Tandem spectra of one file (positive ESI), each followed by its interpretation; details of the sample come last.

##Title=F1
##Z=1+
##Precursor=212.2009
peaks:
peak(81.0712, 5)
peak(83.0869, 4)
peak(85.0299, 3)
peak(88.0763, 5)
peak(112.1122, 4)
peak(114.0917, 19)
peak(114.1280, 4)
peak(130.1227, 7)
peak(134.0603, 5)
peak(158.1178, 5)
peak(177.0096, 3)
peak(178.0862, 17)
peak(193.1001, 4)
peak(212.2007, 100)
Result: Ion C13H26NO+, likely [M+H]+ of C13H25NO; structure open. It comes off at 1.6 min.

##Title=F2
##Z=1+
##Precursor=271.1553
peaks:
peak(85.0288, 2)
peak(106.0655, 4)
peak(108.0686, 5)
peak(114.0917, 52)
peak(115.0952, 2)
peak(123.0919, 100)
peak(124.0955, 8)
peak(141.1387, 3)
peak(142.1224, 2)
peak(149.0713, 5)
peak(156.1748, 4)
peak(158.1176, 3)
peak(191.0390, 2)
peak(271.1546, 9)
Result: Ion C15H19N4O+, likely [M+H]+ of C15H18N4O; structure open. Likely class: Benzene and substituted derivatives. (p = 0.79). It comes off at 1.6 min.
Candidates for C15H18N4O [M+H]+, with the chance of each: 16% 1,3-bis(3-amino-4-methylphenyl)urea, Cc1ccc(NC(=O)Nc2ccc(C)c(N)c2)cc1N; 14% 1,3-bis(5-amino-2-methylphenyl)urea, Cc1ccc(N)cc1NC(=O)Nc1cc(N)ccc1C; 70% something else
Annotated peaks: 271.1546 C15H19N4O+ (precursor); 149.0713 C8H9N2O+ (loss of C7H10N2); 123.0919 C7H11N2+ (loss of C8H8N2O); 114.0917 C6H12NO+ (loss of C9H7N3)

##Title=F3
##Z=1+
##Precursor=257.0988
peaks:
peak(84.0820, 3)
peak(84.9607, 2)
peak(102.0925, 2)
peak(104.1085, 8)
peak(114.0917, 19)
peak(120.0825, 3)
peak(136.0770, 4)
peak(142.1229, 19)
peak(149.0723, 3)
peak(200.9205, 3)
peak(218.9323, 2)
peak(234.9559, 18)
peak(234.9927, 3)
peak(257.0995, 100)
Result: Not annotated. It comes off at 1.6 min.

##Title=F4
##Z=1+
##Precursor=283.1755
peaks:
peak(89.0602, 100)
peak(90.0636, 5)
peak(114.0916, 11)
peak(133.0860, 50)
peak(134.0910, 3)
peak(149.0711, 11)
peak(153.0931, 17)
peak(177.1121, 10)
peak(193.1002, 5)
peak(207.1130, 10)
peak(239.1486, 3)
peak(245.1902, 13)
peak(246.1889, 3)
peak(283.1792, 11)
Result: Tentatively Hexaethylene glycol, OCCOCCOCCOCCOCCOCCO or a related isomer (C12H26O7, [M+H]+). Likely class: Organooxygen compounds. A better scan would help confirm this. (p = 0.56). It comes off at 1.6 min.
Candidates for C12H26O7 [M+H]+, with the chance of each: 42% Hexaethylene glycol, OCCOCCOCCOCCOCCOCCO; 58% something else
Annotated peaks: 283.1792 C12H27O7+ (precursor); 177.1121 C8H17O4+ (loss of C4H10O3); 133.0860 C6H13O3+ (loss of C6H14O4); 89.0602 C4H9O2+ (loss of C8H18O5)

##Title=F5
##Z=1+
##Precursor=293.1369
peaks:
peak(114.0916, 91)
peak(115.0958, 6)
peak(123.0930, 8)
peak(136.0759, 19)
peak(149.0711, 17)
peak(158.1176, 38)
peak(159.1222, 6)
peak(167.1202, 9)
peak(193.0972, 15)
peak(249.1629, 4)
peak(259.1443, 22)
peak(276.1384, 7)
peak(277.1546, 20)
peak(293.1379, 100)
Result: Best ion formula, uncertain: C15H18N4NaO+. Another ion of the same compound would help confirm this. (p = 0.74). It comes off at 1.7 min.
Annotated peaks: 293.1379 C15H18N4NaO+ (precursor); 149.0711 C8H9N2O+ (loss of C7H9N2Na); 136.0759 C8H10NO+ (loss of C7H8N3Na); 123.0930 C7H11N2+ (loss of C8H7N2NaO); 114.0916 C6H12NO+ (loss of C9H6N3Na)

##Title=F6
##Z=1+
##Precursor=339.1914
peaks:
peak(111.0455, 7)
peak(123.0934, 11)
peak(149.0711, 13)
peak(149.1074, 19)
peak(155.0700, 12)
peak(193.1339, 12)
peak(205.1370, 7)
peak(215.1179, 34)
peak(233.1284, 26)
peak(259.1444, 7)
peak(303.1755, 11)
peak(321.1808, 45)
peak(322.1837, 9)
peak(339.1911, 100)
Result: Ion C17H27N2O5+, likely [M+H]+ of C17H26N2O5; structure open. A better scan would help confirm this. (p = 0.75). It comes off at 1.7 min.
Annotated peaks: 339.1911 C17H27N2O5+ (precursor); 321.1808 C17H25N2O4+ (loss of H2O); 259.1444 C15H19N2O2+ (loss of C2H8O3); 233.1284 C13H17N2O2+ (loss of C4H10O3); 193.1339 C11H17N2O+ (loss of C6H10O4); 149.1074 C9H13N2+ (loss of C8H14O5); 149.0711 C8H9N2O+ (loss of C9H18O4)

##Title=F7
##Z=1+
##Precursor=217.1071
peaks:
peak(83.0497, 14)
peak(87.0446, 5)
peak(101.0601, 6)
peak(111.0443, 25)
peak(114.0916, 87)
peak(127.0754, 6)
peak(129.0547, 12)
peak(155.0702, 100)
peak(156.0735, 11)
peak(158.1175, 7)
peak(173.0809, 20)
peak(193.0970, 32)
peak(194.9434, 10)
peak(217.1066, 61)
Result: [M+H]+ of C10H16O5, probably Lactone G (AA-DEG), O=C1CCCCC(=O)OCCOCCO1. Likely class: Carboxylic acids and derivatives. (p = 0.74). It comes off at 1.7 min.
Candidates for C10H16O5 [M+H]+, with the chance of each: 74% Lactone G (AA-DEG), O=C1CCCCC(=O)OCCOCCO1; 26% something else
Annotated peaks: 217.1066 C10H17O5+ (precursor); 173.0809 C8H13O4+ (loss of C2H4O); 129.0547 C6H9O3+ (loss of C4H8O2); 127.0754 C7H11O2+ (loss of C3H6O3); 111.0443 C6H7O2+ (loss of C4H10O3); 101.0601 C5H9O2+ (loss of C5H8O3); 87.0446 C4H7O2+ (loss of C6H10O3); 83.0497 C5H7O+ (loss of C5H10O4)

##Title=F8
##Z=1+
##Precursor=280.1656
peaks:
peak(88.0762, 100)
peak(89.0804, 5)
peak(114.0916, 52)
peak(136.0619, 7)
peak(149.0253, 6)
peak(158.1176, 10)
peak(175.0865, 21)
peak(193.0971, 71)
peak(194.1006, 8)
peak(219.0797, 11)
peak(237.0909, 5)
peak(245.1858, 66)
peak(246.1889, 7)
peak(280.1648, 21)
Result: Best ion formula, uncertain: C14H22N3O3+. (p = 0.52). It comes off at 1.7 min.
Annotated peaks: 280.1648 C14H22N3O3+ (precursor); 193.0971 C10H13N2O2+ (loss of C4H9NO); 175.0865 C10H11N2O+ (loss of C4H11NO2); 158.1176 C8H16NO2+ (loss of C6H6N2O); 114.0916 C6H12NO+ (loss of C8H10N2O2); 88.0762 C4H10NO+ (loss of C10H12N2O2)

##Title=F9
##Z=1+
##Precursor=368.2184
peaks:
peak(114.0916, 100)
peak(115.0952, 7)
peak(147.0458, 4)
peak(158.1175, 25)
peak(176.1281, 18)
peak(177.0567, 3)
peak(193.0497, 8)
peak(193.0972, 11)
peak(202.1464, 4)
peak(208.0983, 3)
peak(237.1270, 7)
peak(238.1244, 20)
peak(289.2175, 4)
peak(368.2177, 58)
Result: Tentative formulas, best first: C18H30N3O5+ (80% of fragment height). If right, neutral C18H29N3O5, [M+H]+. Under C18H30N3O5+: peaks explained: 238.1244 C16H16NO+, 193.0972 C10H13N2O2+, 193.0497 C10H9O4+, 176.1281 C8H18NO3+, 158.1175 C8H16NO2+, 114.0916 C6H12NO+. It comes off at 1.7 min.

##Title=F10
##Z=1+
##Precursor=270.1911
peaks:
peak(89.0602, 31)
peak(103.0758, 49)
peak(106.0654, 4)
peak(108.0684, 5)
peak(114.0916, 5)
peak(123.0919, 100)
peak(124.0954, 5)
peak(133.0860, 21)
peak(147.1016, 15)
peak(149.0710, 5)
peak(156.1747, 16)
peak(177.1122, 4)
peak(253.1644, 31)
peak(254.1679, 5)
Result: The ion is C11H28NO6+. Likely class: Organooxygen compounds. (p = 1.00). It comes off at 1.8 min.
Annotated peaks: 253.1644 C11H25O6+ (loss of NH3); 177.1122 C8H17O4+ (loss of C3H11NO2); 156.1747 C10H22N+ (loss of CH6O6); 147.1016 C7H15O3+ (loss of C4H13NO3); 133.0860 C6H13O3+ (loss of C5H15NO3); 103.0758 C5H11O2+ (loss of C6H17NO4); 89.0602 C4H9O2+ (loss of C7H19NO4)

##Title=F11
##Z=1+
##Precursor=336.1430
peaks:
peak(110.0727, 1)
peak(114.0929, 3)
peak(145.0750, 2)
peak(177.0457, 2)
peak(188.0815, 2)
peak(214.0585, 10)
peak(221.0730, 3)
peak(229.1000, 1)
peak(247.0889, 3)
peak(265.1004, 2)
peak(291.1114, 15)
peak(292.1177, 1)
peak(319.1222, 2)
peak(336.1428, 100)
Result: Best ion formula, uncertain: C16H19N5NaO2+. A better scan would help confirm this. It comes off at 1.8 min.

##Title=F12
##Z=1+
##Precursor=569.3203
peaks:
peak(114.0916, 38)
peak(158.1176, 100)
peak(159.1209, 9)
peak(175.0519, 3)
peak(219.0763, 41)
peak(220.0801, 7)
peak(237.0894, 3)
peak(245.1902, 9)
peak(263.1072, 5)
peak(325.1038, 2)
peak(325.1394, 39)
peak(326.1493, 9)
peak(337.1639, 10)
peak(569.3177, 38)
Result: Best ion formula, uncertain: C27H45N4O9+. (p = 0.50). It comes off at 1.8 min.
Annotated peaks: 569.3177 C27H45N4O9+ (precursor); 325.1394 C15H21N2O6+; 263.1072 C18H15O2+; 245.1902 C17H25O+; 219.0763 C11H11N2O3+; 158.1176 C8H16NO2+; 114.0916 C6H12NO+

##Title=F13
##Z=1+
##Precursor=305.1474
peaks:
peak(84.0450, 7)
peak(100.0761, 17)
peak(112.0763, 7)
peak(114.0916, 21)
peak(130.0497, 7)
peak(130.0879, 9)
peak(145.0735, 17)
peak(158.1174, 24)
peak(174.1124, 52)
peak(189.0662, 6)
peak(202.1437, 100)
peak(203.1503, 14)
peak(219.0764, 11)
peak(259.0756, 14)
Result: Low-mass fragments fit 130.0497 C5H8NO3+, 112.0763 C6H10NO+, 100.0761 C5H10NO+, 84.0450 C4H6NO+. It comes off at 1.8 min.

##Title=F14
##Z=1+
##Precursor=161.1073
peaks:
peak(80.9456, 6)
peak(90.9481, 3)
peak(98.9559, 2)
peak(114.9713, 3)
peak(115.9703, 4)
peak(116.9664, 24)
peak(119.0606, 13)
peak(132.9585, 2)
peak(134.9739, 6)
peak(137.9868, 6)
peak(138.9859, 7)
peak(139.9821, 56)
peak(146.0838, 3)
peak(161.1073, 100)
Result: Best ion formula, uncertain: C10H13N2+. This spectrum alone may not be enough to confirm it. It comes off at 1.8 min.

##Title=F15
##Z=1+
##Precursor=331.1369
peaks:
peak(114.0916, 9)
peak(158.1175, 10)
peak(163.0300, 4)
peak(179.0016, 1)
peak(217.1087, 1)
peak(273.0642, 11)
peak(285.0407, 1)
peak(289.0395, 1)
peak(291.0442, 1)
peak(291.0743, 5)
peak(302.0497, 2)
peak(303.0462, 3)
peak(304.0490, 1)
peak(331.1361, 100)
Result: Best ion formula, uncertain: C13H24NaO8+. Another ion of the same compound would help confirm this. It comes off at 1.9 min.

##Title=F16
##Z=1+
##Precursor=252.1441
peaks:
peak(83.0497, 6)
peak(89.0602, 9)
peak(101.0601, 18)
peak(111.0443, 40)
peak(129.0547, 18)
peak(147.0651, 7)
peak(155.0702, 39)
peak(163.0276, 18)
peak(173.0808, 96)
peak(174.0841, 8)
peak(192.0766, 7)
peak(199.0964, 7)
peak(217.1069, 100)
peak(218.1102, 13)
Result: Tentatively 6-[2-(2-hydroxyethoxy)ethoxy]-6-oxohexanoic acid, O=C(O)CCCCC(=O)OCCOCCO or a related isomer (C10H18O6, [M+NH4]+). (p = 0.52). It comes off at 1.9 min.
Candidates for C10H18O6 [M+NH4]+, with the chance of each: 41% 6-[2-(2-hydroxyethoxy)ethoxy]-6-oxohexanoic acid, O=C(O)CCCCC(=O)OCCOCCO; 22% bis(2-hydroxyethyl) hexanedioate, O=C(CCCCC(=O)OCCO)OCCO; 4% bis(2-hydroxyethyl) 3-methylpentanedioate, CC(CC(=O)OCCO)CC(=O)OCCO; 33% something else
Annotated peaks: 217.1069 C10H17O5+ (loss of H2O + NH3); 199.0964 C10H15O4+ (loss of 2 H2O + NH3); 173.0808 C8H13O4+ (loss of C2H9NO2); 147.0651 C6H11O4+ (loss of C4H11NO2); 129.0547 C6H9O3+ (loss of C4H13NO3); 111.0443 C6H7O2+ (loss of C4H15NO4); 101.0601 C5H9O2+ (loss of C5H13NO4); 89.0602 C4H9O2+ (loss of C6H13NO4); 83.0497 C5H7O+ (loss of C5H15NO5)

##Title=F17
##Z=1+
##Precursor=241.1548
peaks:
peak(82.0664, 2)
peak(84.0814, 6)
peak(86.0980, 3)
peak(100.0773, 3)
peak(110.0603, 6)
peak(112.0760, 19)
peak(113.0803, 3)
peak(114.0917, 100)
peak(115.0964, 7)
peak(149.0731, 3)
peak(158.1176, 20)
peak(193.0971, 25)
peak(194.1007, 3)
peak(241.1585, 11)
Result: Ion C12H21N2O3+, likely [M+H]+ of C12H20N2O3; structure open. (p = 0.84). It comes off at 1.9 min.
Annotated peaks: 193.0971 C10H13N2O2+ (loss of C2H8O); 158.1176 C8H16NO2+ (loss of C4H5NO); 114.0917 C6H12NO+ (loss of C6H9NO2); 112.0760 C6H10NO+ (loss of C6H11NO2); 110.0603 C6H8NO+ (loss of C6H13NO2); 84.0814 C5H10N+ (loss of C7H11NO3)

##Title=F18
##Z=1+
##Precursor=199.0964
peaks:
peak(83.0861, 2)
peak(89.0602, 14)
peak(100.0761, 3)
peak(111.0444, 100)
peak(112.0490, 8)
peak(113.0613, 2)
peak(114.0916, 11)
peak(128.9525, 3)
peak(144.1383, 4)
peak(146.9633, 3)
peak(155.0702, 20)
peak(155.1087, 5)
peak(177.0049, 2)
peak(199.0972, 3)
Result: The ion is C10H15O4+. A better scan would help confirm this. (p = 0.97). It comes off at 1.9 min.
Annotated peaks: 199.0972 C10H15O4+ (precursor); 111.0444 C6H7O2+ (loss of C4H8O2); 89.0602 C4H9O2+ (loss of C6H6O2)

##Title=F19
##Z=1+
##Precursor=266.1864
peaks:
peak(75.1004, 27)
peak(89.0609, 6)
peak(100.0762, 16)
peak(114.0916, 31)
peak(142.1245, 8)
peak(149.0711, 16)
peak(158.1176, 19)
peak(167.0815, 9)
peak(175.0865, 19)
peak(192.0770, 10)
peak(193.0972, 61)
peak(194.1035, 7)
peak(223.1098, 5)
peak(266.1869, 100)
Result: The ion is C14H24N3O2+. A better scan would help confirm this. (p = 0.97). It comes off at 2.0 min.
Annotated peaks: 266.1869 C14H24N3O2+ (precursor); 193.0972 C10H13N2O2+ (loss of C4H11N); 167.0815 C8H11N2O2+ (loss of C6H13N); 158.1176 C8H16NO2+ (loss of C6H8N2); 149.0711 C8H9N2O+ (loss of C6H15NO); 114.0916 C6H12NO+ (loss of C8H12N2O); 100.0762 C5H10NO+ (loss of C9H14N2O)

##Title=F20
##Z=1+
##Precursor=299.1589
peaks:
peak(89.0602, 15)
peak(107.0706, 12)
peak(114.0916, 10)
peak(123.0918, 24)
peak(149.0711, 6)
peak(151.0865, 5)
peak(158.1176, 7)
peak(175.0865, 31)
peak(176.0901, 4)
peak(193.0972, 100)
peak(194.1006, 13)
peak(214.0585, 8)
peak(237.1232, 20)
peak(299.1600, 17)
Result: Best ion formula, uncertain: C14H23N2O5+. (p = 0.81). It comes off at 2.0 min.
Annotated peaks: 299.1600 C14H23N2O5+ (precursor); 237.1232 C12H17N2O3+ (loss of C2H6O2); 193.0972 C10H13N2O2+ (loss of C4H10O3); 158.1176 C8H16NO2+ (loss of C6H7NO3); 151.0865 C8H11N2O+ (loss of C6H12O4); 149.0711 C8H9N2O+ (loss of C6H14O4); 123.0918 C7H11N2+ (loss of C7H12O5); 114.0916 C6H12NO+ (loss of C8H11NO4); 107.0706 C4H11O3+ (loss of C10H12N2O2); 89.0602 C4H9O2+

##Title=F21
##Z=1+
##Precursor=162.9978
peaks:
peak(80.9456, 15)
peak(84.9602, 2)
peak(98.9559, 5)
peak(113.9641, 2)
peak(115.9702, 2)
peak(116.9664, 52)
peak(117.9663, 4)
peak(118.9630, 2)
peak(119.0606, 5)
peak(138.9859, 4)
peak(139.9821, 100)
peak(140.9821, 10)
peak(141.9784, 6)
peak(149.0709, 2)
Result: Reads as inorganic or metal-containing ion. (p = 0.80). It comes off at 2.0 min.

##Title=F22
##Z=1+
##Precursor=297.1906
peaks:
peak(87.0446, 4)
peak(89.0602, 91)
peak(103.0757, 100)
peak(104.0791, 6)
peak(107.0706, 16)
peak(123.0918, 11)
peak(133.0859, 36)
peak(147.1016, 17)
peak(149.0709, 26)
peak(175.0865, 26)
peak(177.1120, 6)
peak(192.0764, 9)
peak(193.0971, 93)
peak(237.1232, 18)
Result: Tentatively hexaethylene glycol monomethyl ether, COCCOCCOCCOCCOCCOCCO or a related isomer (C13H28O7, [M+H]+). (p = 0.51). It comes off at 2.0 min.
Candidates for C13H28O7 [M+H]+, with the chance of each: 39% hexaethylene glycol monomethyl ether, COCCOCCOCCOCCOCCOCCO; 61% something else
Annotated peaks: 177.1120 C8H17O4+ (loss of C5H12O3); 147.1016 C7H15O3+ (loss of C6H14O4); 133.0859 C6H13O3+ (loss of C7H16O4); 107.0706 C4H11O3+ (loss of C9H18O4); 103.0757 C5H11O2+ (loss of C8H18O5); 89.0602 C4H9O2+; 87.0446 C4H7O2+

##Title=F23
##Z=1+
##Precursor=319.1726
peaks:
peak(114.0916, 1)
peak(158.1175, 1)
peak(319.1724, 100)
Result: Best ion formula, uncertain: C13H28NaO7+. Another ion of the same compound would help confirm this. It comes off at 2.1 min.

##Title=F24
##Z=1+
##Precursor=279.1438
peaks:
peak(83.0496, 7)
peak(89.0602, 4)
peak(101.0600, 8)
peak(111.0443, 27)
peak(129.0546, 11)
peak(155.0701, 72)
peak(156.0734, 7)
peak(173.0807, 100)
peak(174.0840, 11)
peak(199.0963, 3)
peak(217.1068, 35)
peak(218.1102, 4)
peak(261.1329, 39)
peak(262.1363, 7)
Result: Tentatively O=C(CCCCC(=O)OCCOCCO)OCCO or a related isomer (C12H22O7, [M+H]+). Likely class: Fatty Acyls. (p = 0.52). It comes off at 2.1 min.
Candidates for C12H22O7 [M+H]+, with the chance of each: 27% O=C(CCCCC(=O)OCCOCCO)OCCO; 3% 6-[2-[2-(2-hydroxyethoxy)ethoxy]ethoxy]-6-oxohexanoic acid, O=C(O)CCCCC(=O)OCCOCCOCCO; 70% something else
Annotated peaks: 261.1329 C12H21O6+ (loss of H2O); 217.1068 C10H17O5+ (loss of C2H6O2); 173.0807 C8H13O4+ (loss of C4H10O3); 129.0546 C6H9O3+ (loss of C6H14O4); 111.0443 C6H7O2+ (loss of C6H16O5); 101.0600 C5H9O2+ (loss of C7H14O5); 89.0602 C4H9O2+ (loss of C8H14O5); 83.0496 C5H7O+ (loss of C7H16O6)

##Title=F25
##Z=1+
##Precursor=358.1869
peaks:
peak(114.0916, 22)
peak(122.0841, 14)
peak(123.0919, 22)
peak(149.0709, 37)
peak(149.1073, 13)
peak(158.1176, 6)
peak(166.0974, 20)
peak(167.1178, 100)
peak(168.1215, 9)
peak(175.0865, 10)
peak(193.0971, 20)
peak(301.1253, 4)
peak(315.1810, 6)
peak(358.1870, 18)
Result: Ion C18H24N5O3+, likely [M+H]+ of C18H23N5O3; structure open. (p = 0.85). It comes off at 2.1 min.
Annotated peaks: 358.1870 C18H24N5O3+ (precursor); 315.1810 C17H23N4O2+ (loss of HNCO); 193.0971 C10H13N2O2+ (loss of C8H11N3O); 175.0865 C10H11N2O+ (loss of C8H13N3O2); 167.1178 C9H15N2O+ (loss of C9H9N3O2); 166.0974 C8H12N3O+ (loss of C10H12N2O2); 158.1176 C8H16NO2+; 149.1073 C9H13N2+; 149.0709 C8H9N2O+; 123.0919 C7H11N2+; 122.0841 C7H10N2+•; 114.0916 C6H12NO+

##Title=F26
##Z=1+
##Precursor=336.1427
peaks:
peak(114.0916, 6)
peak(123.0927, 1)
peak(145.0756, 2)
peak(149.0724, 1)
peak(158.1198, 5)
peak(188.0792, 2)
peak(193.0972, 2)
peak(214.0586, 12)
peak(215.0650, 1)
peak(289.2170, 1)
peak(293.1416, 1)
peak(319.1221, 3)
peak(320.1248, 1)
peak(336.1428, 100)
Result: Ion C16H19N5NaO2+, likely [M+Na]+ of C16H19N5O2; structure open. (p = 0.88). It comes off at 2.2 min.
Annotated peaks: 336.1428 C16H19N5NaO2+ (precursor); 214.0586 C9H9N3NaO2+ (loss of C7H10N2); 193.0972 C10H13N2O2+ (loss of C6H6N3Na); 188.0792 C8H11N3NaO+ (loss of C8H8N2O); 149.0724 C8H9N2O+ (loss of C8H10N3NaO); 145.0756 C9H9N2+ (loss of C7H10N3NaO2); 123.0927 C7H11N2+; 114.0916 C6H12NO+

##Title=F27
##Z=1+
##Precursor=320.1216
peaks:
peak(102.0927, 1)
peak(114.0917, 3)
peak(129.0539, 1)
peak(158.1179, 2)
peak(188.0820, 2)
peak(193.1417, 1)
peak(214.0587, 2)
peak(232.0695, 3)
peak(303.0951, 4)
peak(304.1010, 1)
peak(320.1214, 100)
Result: Ion C13H19N3NaO5+, likely [M+Na]+ of C13H19N3O5; structure open. (p = 0.78). It comes off at 2.2 min.
Annotated peaks: 320.1214 C13H19N3NaO5+ (precursor); 303.0951 C13H16N2NaO5+ (loss of NH3); 232.0695 C9H11N3NaO3+ (loss of C4H8O2); 214.0587 C9H9N3NaO2+ (loss of C4H10O3); 188.0820 C10H10N3O+ (loss of C3H9NaO4); 158.1179 C8H16NO2+ (loss of C5H3N2NaO3); 114.0917 C6H12NO+

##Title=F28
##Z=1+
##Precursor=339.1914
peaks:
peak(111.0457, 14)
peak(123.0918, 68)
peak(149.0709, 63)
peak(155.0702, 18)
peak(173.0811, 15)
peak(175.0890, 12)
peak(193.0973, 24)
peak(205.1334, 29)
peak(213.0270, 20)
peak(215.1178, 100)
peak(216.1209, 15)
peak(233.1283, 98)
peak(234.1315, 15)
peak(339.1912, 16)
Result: Ion C17H27N2O5+, likely [M+H]+ of C17H26N2O5; structure open. (p = 0.79). It comes off at 2.2 min.
Annotated peaks: 339.1912 C17H27N2O5+ (precursor); 233.1283 C13H17N2O2+ (loss of C4H10O3); 205.1334 C12H17N2O+ (loss of C5H10O4); 193.0973 C10H13N2O2+ (loss of C7H14O3); 173.0811 C8H13O4+ (loss of C9H14N2O); 149.0709 C8H9N2O+ (loss of C9H18O4); 123.0918 C7H11N2+

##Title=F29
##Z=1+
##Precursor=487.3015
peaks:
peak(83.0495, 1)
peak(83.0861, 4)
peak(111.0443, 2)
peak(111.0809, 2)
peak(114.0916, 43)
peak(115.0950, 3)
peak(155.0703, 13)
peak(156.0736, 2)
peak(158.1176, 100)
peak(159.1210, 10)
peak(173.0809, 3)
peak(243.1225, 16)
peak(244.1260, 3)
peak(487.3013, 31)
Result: Tentative formulas, best first: C24H43N2O8+ (85% of fragment height). It comes off at 2.2 min.

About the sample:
Sample origin: Homo sapiens
Mass spectrometer: Q Exactive
Study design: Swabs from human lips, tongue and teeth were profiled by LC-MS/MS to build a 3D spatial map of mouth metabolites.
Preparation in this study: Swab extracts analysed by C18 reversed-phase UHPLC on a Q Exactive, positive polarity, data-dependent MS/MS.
Material: mouth swab
Method: C18 RP-UHPLC, Q Exactive, positive mode
Dataset: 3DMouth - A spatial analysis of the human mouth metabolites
